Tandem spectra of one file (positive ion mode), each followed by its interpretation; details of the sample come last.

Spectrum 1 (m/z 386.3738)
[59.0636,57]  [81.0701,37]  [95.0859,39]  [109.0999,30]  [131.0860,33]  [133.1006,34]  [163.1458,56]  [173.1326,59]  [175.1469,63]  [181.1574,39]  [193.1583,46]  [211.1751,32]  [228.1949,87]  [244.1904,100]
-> Best ion formula, uncertain: C27H48N+. The call may need more than this one scan. Some main peaks are unassigned, so the spectrum may be mixed. Elutes at 199 s.

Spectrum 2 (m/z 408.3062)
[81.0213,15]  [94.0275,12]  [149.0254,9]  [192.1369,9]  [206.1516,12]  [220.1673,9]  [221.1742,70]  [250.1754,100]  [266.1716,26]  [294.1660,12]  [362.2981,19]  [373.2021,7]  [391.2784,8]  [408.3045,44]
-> Best ion formula, uncertain: C22H43NNaO4+. This ion alone may not settle the call. Elutes at 199 s.
Peak assignments: 408.3045: C22H43NNaO4+ (precursor); 294.1660: C14H25NNaO4+; 266.1716: C13H25NNaO3+; 221.1742: C11H25O4+; 220.1673: C12H23NNaO+; 206.1516: C11H21NNaO+; 81.0213: C4H3NO+•

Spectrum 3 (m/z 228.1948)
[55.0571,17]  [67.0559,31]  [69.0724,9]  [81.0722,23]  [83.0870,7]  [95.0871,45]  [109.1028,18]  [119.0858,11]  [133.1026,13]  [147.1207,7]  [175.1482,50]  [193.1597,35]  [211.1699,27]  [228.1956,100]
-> Ion formula C13H26NO2+; adduct and structure open. Elutes at 201 s.

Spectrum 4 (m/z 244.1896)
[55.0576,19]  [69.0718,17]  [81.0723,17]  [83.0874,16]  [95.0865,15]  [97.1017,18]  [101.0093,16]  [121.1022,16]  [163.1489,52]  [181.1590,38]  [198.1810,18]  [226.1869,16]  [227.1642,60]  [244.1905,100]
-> Ion formula C13H26NO3+; adduct and structure open. This scan alone may not settle the call. Elutes at 202 s.

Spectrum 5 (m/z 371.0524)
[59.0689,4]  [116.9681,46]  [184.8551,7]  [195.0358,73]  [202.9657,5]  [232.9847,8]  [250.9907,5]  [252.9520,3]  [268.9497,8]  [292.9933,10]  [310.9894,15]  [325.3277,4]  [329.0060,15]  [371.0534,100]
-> Reads as metal adduct ion. Elutes at 202 s.

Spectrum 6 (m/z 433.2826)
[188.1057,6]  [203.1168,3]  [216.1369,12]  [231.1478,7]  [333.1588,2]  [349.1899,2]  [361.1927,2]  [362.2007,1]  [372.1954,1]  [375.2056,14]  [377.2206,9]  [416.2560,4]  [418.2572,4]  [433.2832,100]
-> Likely CCOc1ccc2c(c1)C(C)=CC(C)(C)N2c1cc(OCC)cc2c1NC(C)(C)C=C2C (C28H36N2O2, [M+H]+). Elutes at 205 s.
Possible structures for C28H36N2O2 [M+H]+ (probability): CCOc1ccc2c(c1)C(C)=CC(C)(C)N2c1cc(OCC)cc2c1NC(C)(C)C=C2C, p=0.71; none of these, p=0.29
Peak assignments: 433.2832: C28H37N2O2+ (precursor); 416.2560: C28H34NO2+ (NH3 lost); 377.2206: C24H29N2O2+ (C4H8 lost); 375.2056: C24H27N2O2+ (C4H10 lost); 361.1927: C23H25N2O2+ (C5H12 lost); 349.1899: C22H25N2O2+ (C6H12 lost); 333.1588: C21H21N2O2+; 231.1478: C14H19N2O+; 216.1369: C14H18NO+; 203.1168: C12H15N2O+; 188.1057: C12H14NO+

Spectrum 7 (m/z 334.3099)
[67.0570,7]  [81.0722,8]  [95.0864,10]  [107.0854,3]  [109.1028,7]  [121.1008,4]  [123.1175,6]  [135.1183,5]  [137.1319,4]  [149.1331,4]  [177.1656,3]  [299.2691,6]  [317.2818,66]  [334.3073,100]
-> Ranked ion formulas (unconfirmed): C22H40NO+ (56% of fragment height). If right, neutral C22H39NO, [M+H]+. Assuming C22H40NO+: fragment formulas: 317.2818 C22H37O+, 149.1331 C11H17+, 137.1319 C10H17+, 123.1175 C9H15+, 121.1008 C9H13+, 107.0854 C8H11+, 95.0864 C7H11+. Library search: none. Elutes at 207 s.

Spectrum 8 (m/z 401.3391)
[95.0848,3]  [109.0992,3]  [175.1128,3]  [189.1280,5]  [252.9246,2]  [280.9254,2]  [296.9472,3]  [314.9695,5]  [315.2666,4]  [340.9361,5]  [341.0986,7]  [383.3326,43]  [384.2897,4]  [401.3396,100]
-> Likely formula C27H44O2 ([M+H]+, ion C27H45O2+). Class: Steroids and steroid derivatives. Elutes at 212 s.
Possible structures for C27H44O2 [M+H]+ (probability): cholesta-5,7-dien-3beta,4beta-diol, CC(C)CCCC(C)C1CCC2C3=CC=C4C(O)C(O)CCC4(C)C3CCC21C, p=0.10; Colestolone, CC(C)CCCC(C)C1CC(=O)C2=C3CCC4CC(O)CCC4(C)C3CCC21C, p=0.04; none of these, p=0.86
Peak assignments: 401.3396: C27H45O2+ (precursor); 383.3326: C27H43O+ (H2O lost); 315.2666: C22H35O+ (C5H10O lost); 189.1280: C13H17O+; 95.0848: C7H11+

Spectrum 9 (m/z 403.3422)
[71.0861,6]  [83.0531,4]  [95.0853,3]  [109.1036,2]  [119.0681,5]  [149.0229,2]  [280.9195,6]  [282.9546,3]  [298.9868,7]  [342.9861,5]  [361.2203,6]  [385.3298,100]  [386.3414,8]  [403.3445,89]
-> By mass alone: 71.0861 C5H11+. Ranked ion formulas (unconfirmed): C24H43N4O+ (43% of fragment height). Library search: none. Elutes at 212 s.

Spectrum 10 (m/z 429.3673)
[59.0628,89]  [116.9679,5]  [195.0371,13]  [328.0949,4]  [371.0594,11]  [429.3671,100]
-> Best ion formula, uncertain: C24H49N2O4+. This ion alone may not settle the call. Elutes at 212 s.

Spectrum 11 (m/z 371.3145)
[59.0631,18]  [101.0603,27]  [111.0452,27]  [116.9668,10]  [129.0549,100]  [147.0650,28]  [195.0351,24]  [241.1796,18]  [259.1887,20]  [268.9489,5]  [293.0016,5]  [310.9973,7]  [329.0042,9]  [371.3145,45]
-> Tentatively Di(2-ethylhexyl) adipate, CCCCC(CC)COC(=O)CCCCC(=O)OCC(CC)CCCC (C22H42O4, [M+H]+). Class: Fatty Acyls. Elutes at 214 s.
Possible structures for C22H42O4 [M+H]+ (probability): Di(2-ethylhexyl) adipate, CCCCC(CC)COC(=O)CCCCC(=O)OCC(CC)CCCC, p=0.53; Dioctyl adipate, CCCCCCCCOC(=O)CCCCC(=O)OCCCCCCCC, p=0.05; none of these, p=0.42
Peak assignments: 371.3145: C22H43O4+ (precursor); 259.1887: C14H27O4+; 241.1796: C14H25O3+; 147.0650: C6H11O4+; 129.0549: C6H9O3+; 101.0603: C5H9O2+

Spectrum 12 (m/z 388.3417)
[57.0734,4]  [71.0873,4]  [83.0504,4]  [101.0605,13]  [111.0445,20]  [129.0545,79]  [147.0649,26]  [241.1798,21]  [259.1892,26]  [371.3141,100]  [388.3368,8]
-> Tentatively Di(2-ethylhexyl) adipate, CCCCC(CC)COC(=O)CCCCC(=O)OCC(CC)CCCC (C22H42O4, [M+NH4]+). Elutes at 214 s.
Possible structures for C22H42O4 [M+NH4]+ (probability): Di(2-ethylhexyl) adipate, CCCCC(CC)COC(=O)CCCCC(=O)OCC(CC)CCCC, p=0.66; Dioctyl adipate, CCCCCCCCOC(=O)CCCCC(=O)OCCCCCCCC, p=0.07; none of these, p=0.27
Peak assignments: 371.3141: C22H43O4+ (NH3 lost); 259.1892: C14H27O4+; 147.0649: C6H11O4+; 129.0545: C6H9O3+; 111.0445: C6H7O2+; 101.0605: C5H9O2+

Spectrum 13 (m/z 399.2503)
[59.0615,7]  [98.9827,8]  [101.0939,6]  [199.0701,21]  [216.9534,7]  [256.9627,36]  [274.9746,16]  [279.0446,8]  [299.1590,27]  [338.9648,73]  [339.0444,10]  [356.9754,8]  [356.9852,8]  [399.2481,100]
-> Best ion formula, uncertain: C18H40O7P+. This scan alone may not settle the call. Elutes at 215 s.

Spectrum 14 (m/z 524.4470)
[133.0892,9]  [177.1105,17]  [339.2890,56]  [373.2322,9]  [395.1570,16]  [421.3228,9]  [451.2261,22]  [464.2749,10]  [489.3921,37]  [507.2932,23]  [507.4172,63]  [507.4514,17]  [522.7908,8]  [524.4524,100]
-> Best ion formula, uncertain: C28H62NO7+. This scan alone may not settle the call. Elutes at 215 s.

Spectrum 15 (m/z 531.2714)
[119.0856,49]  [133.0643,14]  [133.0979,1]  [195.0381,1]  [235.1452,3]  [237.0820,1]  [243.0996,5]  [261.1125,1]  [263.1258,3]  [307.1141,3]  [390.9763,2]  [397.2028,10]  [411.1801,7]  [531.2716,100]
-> Best ion formula, uncertain: C33H39O6+. This ion alone may not settle the call. Elutes at 218 s.
Peak assignments: 531.2716: C33H39O6+ (precursor); 411.1801: C24H27O6+; 397.2028: C24H29O5+; 133.0643: C9H9O+; 119.0856: C9H11+

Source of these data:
Run type: pooled QC
Method: positive ion mode
Title: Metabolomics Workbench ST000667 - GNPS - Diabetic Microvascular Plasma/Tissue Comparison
